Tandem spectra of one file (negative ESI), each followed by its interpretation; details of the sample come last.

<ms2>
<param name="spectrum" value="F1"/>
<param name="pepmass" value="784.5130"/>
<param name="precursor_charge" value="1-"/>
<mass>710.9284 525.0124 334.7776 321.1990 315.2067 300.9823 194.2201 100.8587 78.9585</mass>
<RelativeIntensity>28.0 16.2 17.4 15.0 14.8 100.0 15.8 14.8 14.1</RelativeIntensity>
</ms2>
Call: Best ion formula, uncertain: C42H75NO10P-. Some main peaks are unassigned, so the spectrum may be mixed. RT 8.6 min. Collision energy 40.

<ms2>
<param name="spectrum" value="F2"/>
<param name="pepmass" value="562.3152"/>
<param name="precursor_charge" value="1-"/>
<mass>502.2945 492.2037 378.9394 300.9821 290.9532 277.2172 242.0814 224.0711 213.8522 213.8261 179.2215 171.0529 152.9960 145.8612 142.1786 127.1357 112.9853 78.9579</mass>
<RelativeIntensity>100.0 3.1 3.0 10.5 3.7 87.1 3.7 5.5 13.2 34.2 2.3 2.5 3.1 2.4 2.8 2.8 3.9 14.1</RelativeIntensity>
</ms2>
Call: Best ion formula, uncertain: C27H49NO9P-. This scan alone may not settle the call. RT 8.6 min. Collision energy 40.

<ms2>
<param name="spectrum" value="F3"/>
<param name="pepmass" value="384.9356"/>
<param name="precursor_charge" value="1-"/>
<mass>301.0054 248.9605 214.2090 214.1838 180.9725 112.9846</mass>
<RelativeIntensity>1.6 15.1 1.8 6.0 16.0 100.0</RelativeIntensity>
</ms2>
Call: Likely salt cluster ion: C6O6F9Na2-. Confidence 0.96. RT 8.6 min. Collision energy 40.

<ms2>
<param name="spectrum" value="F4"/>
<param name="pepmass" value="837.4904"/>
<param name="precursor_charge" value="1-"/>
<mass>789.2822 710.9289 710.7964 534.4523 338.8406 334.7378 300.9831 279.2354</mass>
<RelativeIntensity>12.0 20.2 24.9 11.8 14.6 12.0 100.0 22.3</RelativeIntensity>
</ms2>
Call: Best ion formula, uncertain: C43H75NaO12P-. Another ion of the same compound would help confirm this. RT 8.6 min. Collision energy 40.

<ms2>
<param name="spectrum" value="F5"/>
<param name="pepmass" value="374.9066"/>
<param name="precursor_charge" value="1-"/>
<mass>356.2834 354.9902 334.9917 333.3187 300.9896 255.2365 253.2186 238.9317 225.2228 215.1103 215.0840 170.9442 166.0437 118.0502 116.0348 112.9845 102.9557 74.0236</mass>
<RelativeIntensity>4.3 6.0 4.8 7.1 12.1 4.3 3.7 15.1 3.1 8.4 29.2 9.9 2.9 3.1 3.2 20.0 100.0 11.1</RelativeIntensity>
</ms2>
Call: Likely salt cluster ion: C5H5O10ClNa5-. This scan alone may not settle the call. Confidence 0.95. The spectrum may be mixed. RT 8.6 min. Collision energy 40.

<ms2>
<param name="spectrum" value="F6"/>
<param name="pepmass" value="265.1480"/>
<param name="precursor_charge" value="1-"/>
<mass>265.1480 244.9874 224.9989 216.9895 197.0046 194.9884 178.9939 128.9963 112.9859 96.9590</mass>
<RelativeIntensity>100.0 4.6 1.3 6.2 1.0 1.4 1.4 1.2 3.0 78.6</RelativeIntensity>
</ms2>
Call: Formula candidates: C12H25O4S- (43% of fragment height). If right, neutral C12H26O4S, [M-H]-. RT 8.6 min. Collision energy 40.

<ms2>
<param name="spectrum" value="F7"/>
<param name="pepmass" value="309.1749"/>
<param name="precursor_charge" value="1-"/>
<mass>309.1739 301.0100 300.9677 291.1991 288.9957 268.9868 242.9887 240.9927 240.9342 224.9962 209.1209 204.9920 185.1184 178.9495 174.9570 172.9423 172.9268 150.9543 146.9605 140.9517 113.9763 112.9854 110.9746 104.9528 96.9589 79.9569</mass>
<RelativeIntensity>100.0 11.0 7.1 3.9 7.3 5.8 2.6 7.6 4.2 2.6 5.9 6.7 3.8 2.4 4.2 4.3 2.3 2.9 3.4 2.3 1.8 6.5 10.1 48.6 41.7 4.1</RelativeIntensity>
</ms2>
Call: Best ion formula, uncertain: C14H29O5S-. The spectrum may be mixed. RT 8.6 min. Collision energy 40.

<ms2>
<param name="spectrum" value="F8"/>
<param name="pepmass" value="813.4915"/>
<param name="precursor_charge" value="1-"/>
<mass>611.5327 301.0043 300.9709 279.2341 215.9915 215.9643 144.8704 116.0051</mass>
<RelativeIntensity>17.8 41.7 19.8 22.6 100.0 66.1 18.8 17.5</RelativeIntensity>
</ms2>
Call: Best ion formula, uncertain: C43H74O12P-. Another ion of the same compound would help confirm this. RT 8.6 min. Collision energy 40.

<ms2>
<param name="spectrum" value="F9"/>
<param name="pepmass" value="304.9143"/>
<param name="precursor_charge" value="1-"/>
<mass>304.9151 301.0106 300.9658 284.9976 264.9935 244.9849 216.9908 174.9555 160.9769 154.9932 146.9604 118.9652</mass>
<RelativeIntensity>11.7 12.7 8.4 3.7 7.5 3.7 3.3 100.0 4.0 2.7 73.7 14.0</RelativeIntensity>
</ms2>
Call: Reads as inorganic or metal-containing ion. Confidence 0.80. RT 8.6 min. Collision energy 40.

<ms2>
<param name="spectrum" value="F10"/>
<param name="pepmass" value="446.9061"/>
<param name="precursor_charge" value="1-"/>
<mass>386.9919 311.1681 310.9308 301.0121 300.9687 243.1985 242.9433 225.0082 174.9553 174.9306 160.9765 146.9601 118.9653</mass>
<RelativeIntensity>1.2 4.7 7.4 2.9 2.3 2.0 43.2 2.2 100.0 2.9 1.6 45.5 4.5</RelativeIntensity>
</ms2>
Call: Reads as inorganic or metal-containing ion. Confidence 0.80. RT 8.6 min. Collision energy 40.

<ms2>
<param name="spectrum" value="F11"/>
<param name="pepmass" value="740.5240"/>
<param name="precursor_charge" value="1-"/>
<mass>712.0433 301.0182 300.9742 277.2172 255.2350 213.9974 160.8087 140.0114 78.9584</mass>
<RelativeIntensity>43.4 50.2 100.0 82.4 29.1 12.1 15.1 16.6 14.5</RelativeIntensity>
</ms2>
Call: Ion formula C41H75NO8P-; adduct and structure open. This scan alone may not settle the call. RT 8.6 min. Collision energy 40.

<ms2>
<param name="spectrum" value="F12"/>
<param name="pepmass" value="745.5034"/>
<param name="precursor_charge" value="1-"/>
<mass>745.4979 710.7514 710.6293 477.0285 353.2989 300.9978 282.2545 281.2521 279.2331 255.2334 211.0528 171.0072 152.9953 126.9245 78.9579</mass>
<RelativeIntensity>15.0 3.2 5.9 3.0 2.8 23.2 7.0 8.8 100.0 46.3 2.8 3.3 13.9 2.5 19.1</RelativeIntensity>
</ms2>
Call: Ion formula C40H74O10P-; adduct and structure open. RT 8.6 min. Collision energy 40.

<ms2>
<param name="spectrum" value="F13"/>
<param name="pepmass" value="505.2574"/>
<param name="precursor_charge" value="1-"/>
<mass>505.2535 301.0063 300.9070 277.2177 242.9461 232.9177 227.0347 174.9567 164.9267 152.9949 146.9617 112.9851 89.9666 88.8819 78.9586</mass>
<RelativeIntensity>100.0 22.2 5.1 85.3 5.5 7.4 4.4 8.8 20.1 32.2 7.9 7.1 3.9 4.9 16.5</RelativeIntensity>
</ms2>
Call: Ion formula C24H42O9P-; adduct and structure open. RT 8.6 min. Collision energy 40.

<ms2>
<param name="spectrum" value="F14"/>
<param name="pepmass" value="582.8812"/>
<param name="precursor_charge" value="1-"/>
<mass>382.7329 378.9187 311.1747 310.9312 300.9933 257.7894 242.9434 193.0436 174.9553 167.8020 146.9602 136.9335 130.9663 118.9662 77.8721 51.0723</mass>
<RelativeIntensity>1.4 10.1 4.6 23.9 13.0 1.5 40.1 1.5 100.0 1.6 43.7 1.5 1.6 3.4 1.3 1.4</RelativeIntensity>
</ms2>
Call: Reads as inorganic or metal-containing ion. Confidence 0.80. RT 8.6 min. Collision energy 40.

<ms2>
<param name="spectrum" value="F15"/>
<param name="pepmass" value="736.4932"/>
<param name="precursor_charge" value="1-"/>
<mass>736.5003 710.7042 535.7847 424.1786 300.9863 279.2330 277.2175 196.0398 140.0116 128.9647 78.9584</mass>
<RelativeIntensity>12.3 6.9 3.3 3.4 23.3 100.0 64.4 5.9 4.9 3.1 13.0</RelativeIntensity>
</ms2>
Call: Ion formula C41H71NO8P-; adduct and structure open. This scan alone may not settle the call. RT 8.6 min. Collision energy 40.

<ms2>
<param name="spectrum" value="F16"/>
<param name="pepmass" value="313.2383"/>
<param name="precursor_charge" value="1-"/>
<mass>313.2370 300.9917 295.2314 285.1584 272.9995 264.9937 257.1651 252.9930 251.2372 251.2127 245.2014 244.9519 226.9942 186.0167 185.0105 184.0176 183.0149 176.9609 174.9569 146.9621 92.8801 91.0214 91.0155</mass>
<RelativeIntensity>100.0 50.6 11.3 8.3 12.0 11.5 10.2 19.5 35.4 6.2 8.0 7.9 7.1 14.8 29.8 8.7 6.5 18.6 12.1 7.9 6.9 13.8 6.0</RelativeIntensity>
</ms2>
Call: Best ion formula, uncertain: C18H33O4-. The spectrum may be mixed. RT 8.6 min. Collision energy 40.

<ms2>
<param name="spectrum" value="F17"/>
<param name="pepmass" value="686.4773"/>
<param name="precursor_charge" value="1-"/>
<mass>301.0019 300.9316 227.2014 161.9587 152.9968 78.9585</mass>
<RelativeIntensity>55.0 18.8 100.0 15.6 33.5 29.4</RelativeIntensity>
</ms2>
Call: Best ion formula, uncertain: C37H69NO8P-. RT 8.6 min. Collision energy 40.

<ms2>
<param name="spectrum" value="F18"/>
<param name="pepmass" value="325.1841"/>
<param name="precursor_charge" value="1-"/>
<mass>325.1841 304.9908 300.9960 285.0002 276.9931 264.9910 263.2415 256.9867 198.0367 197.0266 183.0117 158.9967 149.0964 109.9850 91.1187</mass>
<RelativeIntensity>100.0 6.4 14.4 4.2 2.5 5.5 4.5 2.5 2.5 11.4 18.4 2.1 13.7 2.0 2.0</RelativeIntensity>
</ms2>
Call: Likely formula C18H30O3S ([M-H]-, ion C18H29O3S-). RT 8.6 min. Collision energy 40.

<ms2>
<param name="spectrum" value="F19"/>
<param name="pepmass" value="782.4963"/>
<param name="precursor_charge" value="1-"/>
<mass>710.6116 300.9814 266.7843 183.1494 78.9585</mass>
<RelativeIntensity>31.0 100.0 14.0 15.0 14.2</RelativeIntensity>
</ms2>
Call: Ion formula C42H73NO10P-; adduct and structure open. This scan alone may not settle the call. Some main peaks are unassigned, so the spectrum may be mixed. RT 8.6 min. Collision energy 40.

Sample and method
Sample origin: Triticum aestivum
MS platform: Thermo Q Exactive HF-X Orbitrap
Run details: extract: 80% methanol; method: negative polarity, C18; material: grain; strain: Zhoumai 22; chromatography: Reversed phase; Thermo Hypersil GOLD C18 (100 x 2.1mm, 1.9um); cultivar: ZM22
Data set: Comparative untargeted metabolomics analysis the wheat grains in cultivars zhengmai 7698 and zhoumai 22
